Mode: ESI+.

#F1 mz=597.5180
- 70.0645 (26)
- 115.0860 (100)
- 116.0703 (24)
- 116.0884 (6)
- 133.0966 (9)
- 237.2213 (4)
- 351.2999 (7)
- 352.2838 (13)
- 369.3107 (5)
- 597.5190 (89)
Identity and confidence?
[M+H]+ of C35H68N2O5; a weak lead is 5-amino-2-(9-undecanoyloxynonadecanoylamino)pentanoic acid, CCCCCCCCCCC(=O)OC(CCCCCCCCCC)CCCCCCCC(=O)NC(CCCN)C(=O)O or something close to it. Retention 1155 s.
Annotated peaks: m/z 70.0645 C4H8N+ | m/z 115.0860 C5H11N2O+ | m/z 116.0703 C5H10NO2+ | m/z 133.0966 C5H13N2O2+ | m/z 237.2213 C16H29O+ | m/z 351.2999 C21H39N2O2+ | m/z 352.2838 C21H38NO3+ | m/z 369.3107 C21H41N2O3+ | m/z 597.5190 C35H69N2O5+ (precursor)

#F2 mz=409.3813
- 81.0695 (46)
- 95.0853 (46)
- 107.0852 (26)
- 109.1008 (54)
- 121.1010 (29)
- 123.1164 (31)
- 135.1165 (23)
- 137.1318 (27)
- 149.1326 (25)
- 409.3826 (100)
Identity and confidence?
Composition C30H49+; not identified further. A better scan would help confirm this. Retention 1167 s.
Annotated peaks: m/z 81.0695 C6H9+ | m/z 95.0853 C7H11+ | m/z 107.0852 C8H11+ | m/z 109.1008 C8H13+ | m/z 121.1010 C9H13+ | m/z 123.1164 C9H15+ | m/z 135.1165 C10H15+ | m/z 137.1318 C10H17+ | m/z 149.1326 C11H17+ | m/z 409.3826 C30H49+ (precursor)

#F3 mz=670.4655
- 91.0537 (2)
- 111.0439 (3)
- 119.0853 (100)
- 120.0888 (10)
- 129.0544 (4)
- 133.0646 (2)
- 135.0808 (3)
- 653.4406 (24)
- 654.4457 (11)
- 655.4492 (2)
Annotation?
Best ion formula, uncertain: C40H64NO7+. Retention 1170 s.
Annotated peaks: m/z 119.0853 C9H11+ | m/z 653.4406 C40H61O7+ (loss of NH3)

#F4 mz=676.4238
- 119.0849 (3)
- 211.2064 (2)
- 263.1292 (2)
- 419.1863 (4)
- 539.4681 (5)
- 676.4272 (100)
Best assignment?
Best ion formula, uncertain: C40H60NaO7+. The selected precursor is its M+1 isotope peak. Retention 1171 s.

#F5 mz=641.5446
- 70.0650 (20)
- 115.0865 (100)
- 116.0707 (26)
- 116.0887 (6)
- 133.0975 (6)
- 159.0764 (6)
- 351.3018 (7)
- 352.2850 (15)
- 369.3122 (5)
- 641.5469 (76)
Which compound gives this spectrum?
Ion C37H73N2O6+, likely [M+H]+ of C37H72N2O6; structure open. Retention 1182 s.
Annotated peaks: m/z 70.0650 C4H8N+ | m/z 115.0865 C5H11N2O+ | m/z 116.0707 C5H10NO2+ | m/z 133.0975 C5H13N2O2+ | m/z 159.0764 C6H11N2O3+ | m/z 352.2850 C21H38NO3+ | m/z 369.3122 C21H41N2O3+ | m/z 641.5469 C37H73N2O6+ (precursor)

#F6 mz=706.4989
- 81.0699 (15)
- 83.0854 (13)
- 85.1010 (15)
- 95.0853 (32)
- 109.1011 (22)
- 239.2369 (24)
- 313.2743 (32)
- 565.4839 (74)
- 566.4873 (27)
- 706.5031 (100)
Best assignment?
[M+H]+ of C37H72NO9P; a weak lead is CCCCCCCCCCCCCCCC(=O)NCCOP(=O)(O)OCC(COC(=O)CCCCC)OC(=O)CCCCCCCCC or something close to it. Retention 1183 s.
Annotated peaks: m/z 81.0699 C6H9+ | m/z 83.0854 C6H11+ | m/z 85.1010 C6H13+ | m/z 95.0853 C7H11+ | m/z 109.1011 C8H13+ | m/z 239.2369 C16H31O+ | m/z 313.2743 C19H37O3+ | m/z 565.4839 C35H65O5+ | m/z 706.5031 C37H73NO9P+ (precursor)

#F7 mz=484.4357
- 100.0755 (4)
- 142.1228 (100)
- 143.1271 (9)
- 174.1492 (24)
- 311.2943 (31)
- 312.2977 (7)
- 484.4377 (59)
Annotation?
Best ion formula, uncertain: C29H58NO4+. Retention 1185 s.
Annotated peaks: m/z 100.0755 C5H10NO+ | m/z 142.1228 C8H16NO+ | m/z 174.1492 C9H20NO2+ | m/z 311.2943 C20H39O2+ | m/z 484.4377 C29H58NO4+ (precursor)

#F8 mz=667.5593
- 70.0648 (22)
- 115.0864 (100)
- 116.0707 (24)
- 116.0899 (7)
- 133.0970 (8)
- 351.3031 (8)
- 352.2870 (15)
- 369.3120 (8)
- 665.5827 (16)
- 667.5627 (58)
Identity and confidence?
Ion C39H75N2O6+, likely [M+H]+ of C39H74N2O6; structure open. Retention 1194 s.
Annotated peaks: m/z 70.0648 C4H8N+ | m/z 115.0864 C5H11N2O+ | m/z 116.0707 C5H10NO2+ | m/z 133.0970 C5H13N2O2+ | m/z 369.3120 C21H41N2O3+ | m/z 667.5627 C39H75N2O6+ (precursor)
Ranked candidates for C39H74N2O6 [M+H]+: CCCCCCC=CCCCCCCCC(O)CC(=O)OC(CCCCCCCCCCCCC)CC(=O)NC(CCCN)C(=O)O (in silico) 11% | none of these 89%

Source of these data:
Species: Burkholderia
Acquired on: impact
Run details: time: 24 h; medium: LB; extract: ethyl acetate; strain: Burkholderia thailandensis E264
Study: Burkholderia trimethoprim LB
Tags: Burkholderia, Trimethoprim
Repository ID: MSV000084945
